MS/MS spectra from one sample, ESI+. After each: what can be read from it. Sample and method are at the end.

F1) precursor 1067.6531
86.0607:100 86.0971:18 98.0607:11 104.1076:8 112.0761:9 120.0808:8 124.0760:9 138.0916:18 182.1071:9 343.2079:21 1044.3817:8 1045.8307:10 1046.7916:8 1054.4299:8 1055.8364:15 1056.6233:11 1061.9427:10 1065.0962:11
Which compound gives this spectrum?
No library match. Formula: undetermined. Small ions: 138.0916 C8H12NO+, 124.0760 C7H10NO+, 120.0808 C8H10N+, 112.0761 C6H10NO+, 104.1076 C5H14NO+, 98.0607 C5H8NO+, 86.0971 C5H12N+, 86.0607 C4H8NO+. Often a marker: 86.0971 (leucine or isoleucine immonium); isomers are possible. It comes off at 1.6 min.

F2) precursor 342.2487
58.0659:5 87.0445:7[C4H7O2+] 89.0602:100[C4H9O2+] 114.0663:3 133.0860:57[C6H13O3+] 144.1018:4 177.1118:12 221.1389:2 231.1700:5 245.0227:3 247.0379:2 284.0579:3 327.2010:81 328.2046:7
Best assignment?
Ion C15H36NO7+, likely [M+NH4]+ of C15H32O7; structure open. This scan alone may not settle the call. It comes off at 1.7 min.
Ranked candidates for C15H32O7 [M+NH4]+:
10% CCOCCOCCOCCOCCOCCOCCOC
7% COCCOCCCOCCOCCOCCOCCOC (in silico)
3% OCCCOCCCOCCCOCCOCCOCCO (in silico)
80% not listed

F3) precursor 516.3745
59.0500:74[C3H7O+] 73.0290:8[C3H5O2+] 86.0608:9 87.0446:21[C4H7O2+] 89.0602:100[C4H9O2+] 101.0604:20[C5H9O2+] 103.0394:8[C4H7O3+] 103.0757:31[C5H11O2+] 112.0761:4 117.0547:10[C5H9O3+] 133.0860:35[C6H13O3+] 147.1017:16[C7H15O3+] 161.1172:4[C8H17O3+] 177.1131:8[C8H17O4+] 191.1277:9[C9H19O4+] 205.1431:4 499.3463:11 516.3773:10[C24H54NO10+ precursor]
Which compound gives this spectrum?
Best ion formula, uncertain: C24H54NO10+. The call may need more than this one scan. It comes off at 1.7 min.

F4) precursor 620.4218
59.0500:38[C3H7O+] 73.0290:10[C3H5O2+] 73.0654:3 87.0445:21[C4H7O2+] 89.0602:100[C4H9O2+] 101.0601:12[C5H9O2+] 103.0392:5[C4H7O3+] 103.0756:18[C5H11O2+] 117.0914:3 133.0859:42[C6H13O3+] 147.1012:12[C7H15O3+] 177.1121:11[C8H17O4+] 191.1281:8[C9H19O4+] 235.1533:3 321.1305:100 322.1338:35 603.3966:10[C28H59O13+ (loss of NH3)] 620.4203:9[C28H62NO13+ precursor]
Identity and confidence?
Ion C28H62NO13+, likely [M+NH4]+ of C28H58O13; structure open. It comes off at 1.8 min.

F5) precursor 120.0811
53.0029:1 59.0500:35 60.0452:3 60.0533:2 65.0393:2[C5H5+ (loss of C3H5N)] 77.0392:1[C6H5+ (loss of C2H5N)] 79.0550:3[C6H7+ (loss of C2H3N)] 91.0548:17[C7H7+ (loss of CH3N)] 93.0704:25[C7H9+ (loss of HCN)] 95.0497:4 103.0547:23[C8H7+ (loss of NH3)] 105.0452:2 105.0704:6 109.0651:2 117.0701:1 118.0653:1 120.0811:100[C8H10N+ precursor]
What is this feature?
The ion is C8H10N+. May be an in-source fragment. It comes off at 1.9 min.

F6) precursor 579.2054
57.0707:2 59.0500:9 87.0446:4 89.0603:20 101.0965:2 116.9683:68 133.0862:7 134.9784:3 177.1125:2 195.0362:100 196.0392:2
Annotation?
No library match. Formula: undetermined. Small ions: 133.0862 C6H13O3+, 89.0603 C4H9O2+. Often a marker: 89.0603 (polyethylene glycol unit); isomers are possible. It comes off at 2.0 min.

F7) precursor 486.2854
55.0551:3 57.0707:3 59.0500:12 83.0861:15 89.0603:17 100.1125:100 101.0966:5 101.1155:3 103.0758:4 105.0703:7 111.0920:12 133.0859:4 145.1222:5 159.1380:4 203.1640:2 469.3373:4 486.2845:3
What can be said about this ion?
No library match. Formula: undetermined. Small ions: 111.0920 C6H11N2+, 105.0703 C8H9+, 101.0966 C6H13O+, 100.1125 C6H14N+, 89.0603 C4H9O2+, 83.0861 C6H11+. Often a marker: 89.0603 (polyethylene glycol unit); isomers are possible. It comes off at 2.0 min.

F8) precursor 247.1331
69.0343:2 83.0497:8[C5H7O+ (loss of C10H12O2)] 91.0547:2 121.0285:20[C7H5O2+ (loss of C8H14O)] 149.0597:100[C9H9O2+ (loss of C6H10O)] 150.0633:4 219.1378:29 247.1329:17[C15H19O3+ precursor]
What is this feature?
Tentatively 5-(4-ethoxyphenyl)-3,3-dimethyl-5-oxopentanoic acid, CCOc1ccc(C(=O)CC(C)(C)CC(=O)O)cc1 (C15H20O4, [M+H-H2O]+). It comes off at 2.2 min.
Ranked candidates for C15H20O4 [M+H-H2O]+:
51% 5-(4-ethoxyphenyl)-3,3-dimethyl-5-oxopentanoic acid, CCOc1ccc(C(=O)CC(C)(C)CC(=O)O)cc1
49% not listed

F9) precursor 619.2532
59.0500:13[C3H7O+] 73.0291:2[C3H5O2+] 87.0448:2[C4H7O2+] 89.0602:14 101.0967:2[C6H13O+] 103.0756:1[C5H11O2+] 116.9685:1 133.0864:4 263.1148:1[C12H15N4O3+] 275.1170:2[C16H16N2NaO+] 309.1219:2[C16H18N2NaO3+] 311.1382:4[C16H20N2NaO3+] 319.1044:2[C14H15N4O5+] 323.1358:7[C14H19N4O5+] 335.1372:6 404.1715:1 575.2618:6 619.2524:100[C34H36N4NaO6+ precursor]
Annotation?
Ion C34H36N4NaO6+, likely [M+Na]+ of C34H36N4O6; structure open. Class: Tetrapyrroles and derivatives. Another ion of the same compound would help confirm this. It comes off at 2.2 min.

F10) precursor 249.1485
55.0551:4 85.0654:100[C5H9O+ (loss of C10H12O2)] 107.0494:3 121.0286:9[C7H5O2+ (loss of C8H16O)] 135.0807:9[C9H11O+ (loss of C6H10O2)] 147.0800:3 149.0597:60[C9H9O2+ (loss of C6H12O)] 161.0961:3 175.1118:14[C12H15O+ (loss of C3H6O2)] 189.1274:3 217.1223:10[C14H17O2+ (loss of CH4O)] 249.1484:12[C15H21O3+ precursor]
What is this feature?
[M+H]+ of C15H20O3, probably 1-(4-ethoxyphenyl)-2-(1-methoxycyclobutyl)ethanone, CCOc1ccc(C(=O)CC2(OC)CCC2)cc1. It comes off at 2.3 min.
Ranked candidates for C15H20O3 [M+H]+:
73% 1-(4-ethoxyphenyl)-2-(1-methoxycyclobutyl)ethanone, CCOc1ccc(C(=O)CC2(OC)CCC2)cc1
27% not listed

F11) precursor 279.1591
57.0708:10[C4H9+] 69.0705:3 71.0861:5[C5H11+] 80.9485:4 81.0706:4 93.0705:2 95.0859:5[C7H11+ (loss of C9H12O4)] 109.1014:9[C8H13+ (loss of C8H10O4)] 121.1013:5[C9H13+ (loss of C7H10O4)] 137.0961:8[C9H13O+ (loss of C7H10O3)] 149.0233:100[C8H5O3+ (loss of C8H18O)] 149.1326:3 219.0570:5
What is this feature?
Tentatively Dibutyl phthalate, CCCCOC(=O)c1ccccc1C(=O)OCCCC or a related isomer (C16H22O4, [M+H]+). Class: Benzene and substituted derivatives. It comes off at 2.4 min.
Ranked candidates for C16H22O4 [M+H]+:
65% Dibutyl phthalate, CCCCOC(=O)c1ccccc1C(=O)OCCCC
8% Diisobutyl phthalate, CC(C)COC(=O)c1ccccc1C(=O)OCC(C)C
27% not listed

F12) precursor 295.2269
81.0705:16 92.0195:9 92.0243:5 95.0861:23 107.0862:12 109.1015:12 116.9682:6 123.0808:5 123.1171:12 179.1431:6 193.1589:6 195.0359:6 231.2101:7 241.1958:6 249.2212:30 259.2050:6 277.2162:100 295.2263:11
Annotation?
Ion C18H31O3+, likely [M+H]+ of C18H30O3; structure open. It comes off at 2.7 min.

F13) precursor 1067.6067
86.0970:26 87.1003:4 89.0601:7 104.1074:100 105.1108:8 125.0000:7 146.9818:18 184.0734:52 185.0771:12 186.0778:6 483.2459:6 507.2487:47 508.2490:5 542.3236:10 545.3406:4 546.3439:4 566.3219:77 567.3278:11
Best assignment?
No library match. Formula: undetermined. Small ions: 104.1074 C5H14NO+, 89.0601 C4H9O2+, 86.0970 C5H12N+. Often a marker: 104.1074 (choline); isomers are possible. It comes off at 3.2 min.

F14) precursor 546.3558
60.0816:6[C3H10N+] 86.0970:27[C5H12N+] 104.1074:57[C5H14NO+] 116.9681:6 124.9999:12[C2H6O4P+] 146.9816:9 184.0733:100[C5H15NO4P+] 185.0776:3 195.0362:11 340.2925:3 486.2676:3 528.3436:3 546.3546:38[C28H53NO7P+ precursor]
Best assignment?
Probably LPC 20:3, C28H52NO7P, as [M+H]+. It comes off at 3.7 min.

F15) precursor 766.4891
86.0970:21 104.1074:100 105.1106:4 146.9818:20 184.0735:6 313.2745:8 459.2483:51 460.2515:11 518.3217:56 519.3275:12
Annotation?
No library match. Formula: undetermined. Small ions: 104.1074 C5H14NO+, 86.0970 C5H12N+. Often a marker: 104.1074 (choline); isomers are possible. It comes off at 3.9 min.

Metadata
Source: Homo sapiens
Acquired on: Q-Exactive MS
Study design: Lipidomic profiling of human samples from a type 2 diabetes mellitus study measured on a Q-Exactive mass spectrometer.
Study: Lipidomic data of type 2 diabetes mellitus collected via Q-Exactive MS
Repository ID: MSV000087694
